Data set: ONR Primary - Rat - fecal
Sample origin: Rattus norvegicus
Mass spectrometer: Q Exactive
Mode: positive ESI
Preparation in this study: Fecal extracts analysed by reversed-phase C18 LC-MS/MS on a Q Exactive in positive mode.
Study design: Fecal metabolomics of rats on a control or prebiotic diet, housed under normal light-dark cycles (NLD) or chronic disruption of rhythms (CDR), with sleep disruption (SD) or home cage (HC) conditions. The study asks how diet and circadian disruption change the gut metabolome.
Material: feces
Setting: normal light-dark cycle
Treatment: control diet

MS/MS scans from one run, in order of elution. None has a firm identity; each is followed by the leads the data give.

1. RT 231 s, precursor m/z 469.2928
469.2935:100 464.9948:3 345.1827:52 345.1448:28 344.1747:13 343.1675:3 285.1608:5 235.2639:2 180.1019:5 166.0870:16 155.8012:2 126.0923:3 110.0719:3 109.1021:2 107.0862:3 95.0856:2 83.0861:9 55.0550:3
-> Fragments with one fitting formula: 166.0870 C9H12NO2+, 126.0923 C7H12NO+, 107.0862 C8H11+, 83.0861 C6H11+, 55.0550 C4H7+.

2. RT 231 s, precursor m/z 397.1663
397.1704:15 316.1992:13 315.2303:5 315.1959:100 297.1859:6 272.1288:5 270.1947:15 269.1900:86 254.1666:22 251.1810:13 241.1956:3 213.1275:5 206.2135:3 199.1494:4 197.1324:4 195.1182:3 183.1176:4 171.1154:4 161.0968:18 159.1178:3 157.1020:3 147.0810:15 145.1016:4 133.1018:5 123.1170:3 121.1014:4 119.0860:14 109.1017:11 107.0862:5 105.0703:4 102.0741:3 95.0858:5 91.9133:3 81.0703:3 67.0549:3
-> Fragments with one fitting formula: 119.0860 C9H11+, 109.1017 C8H13+, 107.0862 C8H11+.

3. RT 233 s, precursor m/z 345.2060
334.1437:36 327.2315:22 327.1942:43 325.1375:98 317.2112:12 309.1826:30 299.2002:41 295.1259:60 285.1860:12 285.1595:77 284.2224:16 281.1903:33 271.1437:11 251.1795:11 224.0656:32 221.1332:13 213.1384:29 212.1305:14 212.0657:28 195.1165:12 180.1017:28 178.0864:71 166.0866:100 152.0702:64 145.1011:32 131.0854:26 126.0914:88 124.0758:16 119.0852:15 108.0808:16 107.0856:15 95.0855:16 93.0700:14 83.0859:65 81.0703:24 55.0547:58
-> Ion formula C21H29O4+; adduct and structure open. A better scan would help confirm this.

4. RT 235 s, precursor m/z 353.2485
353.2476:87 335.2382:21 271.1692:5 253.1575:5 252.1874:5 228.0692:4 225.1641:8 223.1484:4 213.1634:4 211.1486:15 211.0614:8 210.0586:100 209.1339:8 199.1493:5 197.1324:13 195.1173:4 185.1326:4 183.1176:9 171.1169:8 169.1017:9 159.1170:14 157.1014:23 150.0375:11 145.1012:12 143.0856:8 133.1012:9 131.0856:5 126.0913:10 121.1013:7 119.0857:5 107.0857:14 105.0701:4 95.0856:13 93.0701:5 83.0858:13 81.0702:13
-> Ion formula C24H33O2+; adduct and structure open. A better scan would help confirm this.
Peaks:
  81.0702: C6H9+
  83.0858: C6H11+
  93.0701: C7H9+
  95.0856: C7H11+
  105.0701: C8H9+
  107.0857: C8H11+
  119.0857: C9H11+
  121.1013: C9H13+
  131.0856: C10H11+
  133.1012: C10H13+
  143.0856: C11H11+
  145.1012: C11H13+
  157.1014: C12H13+
  159.1170: C12H15+
  169.1017: C13H13+
  171.1169: C13H15+
  183.1176: C14H15+
  185.1326: C14H17+
  197.1324: C15H17+
  199.1493: C15H19+
  211.1486: C16H19+
  225.1641: C17H21+
  271.1692: C18H23O2+ (C6H10 lost)
  335.2382: C24H31O+ (H2O lost)
  353.2476: C24H33O2+ precursor

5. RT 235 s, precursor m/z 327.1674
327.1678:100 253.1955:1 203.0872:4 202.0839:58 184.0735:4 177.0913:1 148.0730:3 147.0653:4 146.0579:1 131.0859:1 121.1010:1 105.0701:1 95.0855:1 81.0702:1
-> Best ion formula, uncertain: C17H24N2NaO3+.
Peaks:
  148.0730: C7H11NNaO+
  184.0735: C10H11NNaO+
  202.0839: C10H13NNaO2+
  327.1678: C17H24N2NaO3+ precursor

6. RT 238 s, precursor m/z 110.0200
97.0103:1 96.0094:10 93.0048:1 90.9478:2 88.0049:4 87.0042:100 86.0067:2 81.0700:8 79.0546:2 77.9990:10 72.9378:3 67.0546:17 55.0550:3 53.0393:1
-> Likely magnesium adduct ion: MgC2H4N3O+. A better scan would help confirm this.

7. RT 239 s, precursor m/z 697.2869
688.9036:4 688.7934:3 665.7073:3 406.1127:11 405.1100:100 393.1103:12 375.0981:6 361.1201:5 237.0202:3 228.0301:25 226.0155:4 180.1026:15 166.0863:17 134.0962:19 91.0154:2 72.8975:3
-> Fragments with one fitting formula: 134.0962 C9H12N+. Ranked ion formulas (unconfirmed): C38H41N4O9+ (score 0.09, explains 79%).

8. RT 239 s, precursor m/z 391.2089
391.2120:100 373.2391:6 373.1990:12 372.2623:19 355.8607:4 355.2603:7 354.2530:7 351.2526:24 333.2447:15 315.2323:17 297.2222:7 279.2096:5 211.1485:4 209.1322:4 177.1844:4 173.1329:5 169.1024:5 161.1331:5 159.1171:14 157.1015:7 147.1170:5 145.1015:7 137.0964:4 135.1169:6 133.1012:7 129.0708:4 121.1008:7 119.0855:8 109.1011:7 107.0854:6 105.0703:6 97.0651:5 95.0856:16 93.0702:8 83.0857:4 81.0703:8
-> Ion C20H32NaO6+, likely [M+Na]+ of C20H32O6; structure open. A better scan would help confirm this.
Peaks:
  81.0703: C6H9+
  83.0857: C6H11+
  93.0702: C7H9+
  95.0856: C7H11+
  97.0651: C6H9O+
  105.0703: C8H9+
  107.0854: C8H11+
  109.1011: C8H13+
  119.0855: C9H11+
  121.1008: C9H13+
  129.0708: C10H9+
  133.1012: C10H13+
  135.1169: C10H15+
  137.0964: C9H13O+
  145.1015: C11H13+
  147.1170: C11H15+
  157.1015: C12H13+
  159.1171: C12H15+
  161.1331: C12H17+
  169.1024: C13H13+
  173.1329: C13H17+
  209.1322: C16H17+
  211.1485: C16H19+
  373.1990: C20H30NaO5+ (H2O lost)
  391.2120: C20H32NaO6+ precursor
